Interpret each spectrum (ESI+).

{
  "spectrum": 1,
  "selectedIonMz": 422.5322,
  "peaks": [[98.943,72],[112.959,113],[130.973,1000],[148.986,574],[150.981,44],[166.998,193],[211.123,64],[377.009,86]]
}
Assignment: Reads as inorganic or metal-containing ion. (p = 0.80). Retention time: 0.0 min.

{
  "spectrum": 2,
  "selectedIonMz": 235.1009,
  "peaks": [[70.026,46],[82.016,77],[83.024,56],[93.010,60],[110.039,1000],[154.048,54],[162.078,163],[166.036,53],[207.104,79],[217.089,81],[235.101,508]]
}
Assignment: No confident match or formula. Retention time: 0.3 min.

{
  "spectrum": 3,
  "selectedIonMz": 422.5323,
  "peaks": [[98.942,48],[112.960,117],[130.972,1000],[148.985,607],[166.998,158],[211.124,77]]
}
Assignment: Reads as inorganic or metal-containing ion. (p = 0.80). Retention time: 0.1 min.

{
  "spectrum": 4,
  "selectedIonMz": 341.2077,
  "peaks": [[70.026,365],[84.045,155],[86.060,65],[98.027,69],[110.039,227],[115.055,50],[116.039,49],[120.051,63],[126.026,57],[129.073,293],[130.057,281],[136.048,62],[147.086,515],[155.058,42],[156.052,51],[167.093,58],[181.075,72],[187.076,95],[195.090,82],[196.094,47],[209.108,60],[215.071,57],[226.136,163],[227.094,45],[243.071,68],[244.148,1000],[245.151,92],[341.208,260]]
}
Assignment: Low-mass fragments fit 167.093 C7H11N4O+, 86.060 C4H8NO+, 84.045 C4H6NO+. Possible markers: 84.045 (glutamate or glutamine fragment). Retention time: 0.5 min.

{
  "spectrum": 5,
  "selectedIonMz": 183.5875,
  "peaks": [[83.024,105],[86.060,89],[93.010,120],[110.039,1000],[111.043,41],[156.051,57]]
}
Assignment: Unassigned. Retention time: 0.5 min.

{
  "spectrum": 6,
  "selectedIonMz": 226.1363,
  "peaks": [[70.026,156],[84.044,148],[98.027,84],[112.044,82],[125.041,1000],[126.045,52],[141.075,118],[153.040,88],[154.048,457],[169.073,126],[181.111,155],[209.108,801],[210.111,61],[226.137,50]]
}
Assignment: C14H16N3+; most likely C14H15N3 as [M+H]+. No structure assigned. Much of the strong signal is not assigned to this ion. Retention time: 0.3 min.

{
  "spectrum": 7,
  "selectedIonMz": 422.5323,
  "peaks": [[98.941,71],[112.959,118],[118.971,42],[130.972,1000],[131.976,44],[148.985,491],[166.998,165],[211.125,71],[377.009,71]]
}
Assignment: Reads as inorganic or metal-containing ion. (p = 0.80). Retention time: 0.1 min.

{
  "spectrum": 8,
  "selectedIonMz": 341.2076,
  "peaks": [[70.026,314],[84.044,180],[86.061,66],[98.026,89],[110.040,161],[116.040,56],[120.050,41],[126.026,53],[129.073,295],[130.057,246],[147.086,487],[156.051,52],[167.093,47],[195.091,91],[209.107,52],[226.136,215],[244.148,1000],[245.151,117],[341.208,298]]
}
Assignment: Low-mass fragments fit 86.061 C4H8NO+, 84.044 C4H6NO+. Possible markers: 84.044 (glutamate or glutamine fragment). Retention time: 0.5 min.

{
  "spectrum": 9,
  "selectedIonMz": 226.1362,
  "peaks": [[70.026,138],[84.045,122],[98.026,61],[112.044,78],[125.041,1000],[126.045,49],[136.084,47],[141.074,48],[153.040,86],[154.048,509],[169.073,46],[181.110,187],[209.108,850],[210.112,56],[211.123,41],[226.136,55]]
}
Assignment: C14H16N3+; most likely C14H15N3 as [M+H]+. No structure assigned. Much of the strong signal is not assigned to this ion. Retention time: 0.3 min.

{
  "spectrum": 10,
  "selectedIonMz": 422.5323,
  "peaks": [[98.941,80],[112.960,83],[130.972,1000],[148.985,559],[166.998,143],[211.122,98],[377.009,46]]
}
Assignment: Reads as inorganic or metal-containing ion. (p = 0.80). Retention time: 0.0 min.

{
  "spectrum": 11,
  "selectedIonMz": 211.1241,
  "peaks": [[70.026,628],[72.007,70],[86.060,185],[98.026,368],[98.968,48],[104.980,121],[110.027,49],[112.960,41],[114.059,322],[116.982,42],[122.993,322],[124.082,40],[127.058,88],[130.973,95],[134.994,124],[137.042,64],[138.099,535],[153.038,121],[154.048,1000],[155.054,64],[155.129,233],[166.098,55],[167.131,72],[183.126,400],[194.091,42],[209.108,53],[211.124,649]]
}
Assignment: Not annotated. Retention time: 0.1 min.

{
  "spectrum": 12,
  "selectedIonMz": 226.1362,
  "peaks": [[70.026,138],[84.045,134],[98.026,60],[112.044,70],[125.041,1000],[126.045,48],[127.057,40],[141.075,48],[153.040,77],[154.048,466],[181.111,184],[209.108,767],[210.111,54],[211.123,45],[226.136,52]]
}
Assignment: C14H16N3+; most likely C14H15N3 as [M+H]+. No structure assigned. Much of the strong signal is not assigned to this ion. Retention time: 0.3 min.

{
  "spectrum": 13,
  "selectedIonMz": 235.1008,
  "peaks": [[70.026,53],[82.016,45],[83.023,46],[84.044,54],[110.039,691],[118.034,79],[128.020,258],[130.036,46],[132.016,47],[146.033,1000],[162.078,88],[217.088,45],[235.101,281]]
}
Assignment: No confident match or formula. Retention time: 0.4 min.

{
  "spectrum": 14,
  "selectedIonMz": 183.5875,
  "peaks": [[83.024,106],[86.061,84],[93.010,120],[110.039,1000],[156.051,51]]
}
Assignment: Unknown. Retention time: 0.6 min.

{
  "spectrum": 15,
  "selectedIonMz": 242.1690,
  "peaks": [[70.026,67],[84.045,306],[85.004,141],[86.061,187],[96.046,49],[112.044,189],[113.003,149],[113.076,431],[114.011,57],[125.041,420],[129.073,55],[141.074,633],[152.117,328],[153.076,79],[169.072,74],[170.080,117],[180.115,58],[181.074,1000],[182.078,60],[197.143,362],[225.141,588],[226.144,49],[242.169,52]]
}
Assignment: No confident match or formula. Retention time: 0.6 min.

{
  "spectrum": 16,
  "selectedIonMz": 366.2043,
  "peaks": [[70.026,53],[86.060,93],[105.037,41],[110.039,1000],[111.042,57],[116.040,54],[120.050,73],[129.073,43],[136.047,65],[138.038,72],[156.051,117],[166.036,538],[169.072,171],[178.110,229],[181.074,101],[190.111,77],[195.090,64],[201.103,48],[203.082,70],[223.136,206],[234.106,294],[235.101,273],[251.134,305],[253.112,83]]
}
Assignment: Low-mass fragments fit 86.060 C4H8NO+. Retention time: 0.6 min.

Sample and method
Sample origin: Roseomonas sp.
Mass spectrometer: impact HD
Setting: human skin isolate
Medium: TSB
Material: culture extract of skin isolate
Extract: SPE HLB, 100% MeOH elution
Project: Human Skin Microbiome Isolates
